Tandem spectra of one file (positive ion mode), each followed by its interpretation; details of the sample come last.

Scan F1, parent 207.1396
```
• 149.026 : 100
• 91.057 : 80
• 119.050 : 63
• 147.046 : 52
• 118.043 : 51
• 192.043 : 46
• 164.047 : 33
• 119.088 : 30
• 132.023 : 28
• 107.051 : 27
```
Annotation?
Ion formula C13H19O2+; adduct and structure open. Much of the strong signal is not assigned to this ion. RT 3.2 min.

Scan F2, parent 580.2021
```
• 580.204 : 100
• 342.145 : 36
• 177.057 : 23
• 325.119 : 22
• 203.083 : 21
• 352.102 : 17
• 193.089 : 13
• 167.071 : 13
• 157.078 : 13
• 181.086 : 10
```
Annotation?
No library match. No formula scored well. RT 3.2 min.

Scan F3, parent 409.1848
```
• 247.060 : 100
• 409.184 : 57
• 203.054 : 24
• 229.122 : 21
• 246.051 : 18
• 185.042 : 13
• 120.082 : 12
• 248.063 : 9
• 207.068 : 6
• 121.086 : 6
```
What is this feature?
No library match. No formula scored well. Losses from the precursor: C6H12O6 to 229.122. By mass alone: 120.082 C8H10N+. RT 3.3 min.

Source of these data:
Source: Zea mays
Acquired on: maXis
Preparation in this study: Foodomics extraction protocol for silage samples; LC-MS on a maXis QTOF instrument.
This injection: material: corn silage; treatment: before ensiling
Data set: Corn silage samples 2017-2018
Accession: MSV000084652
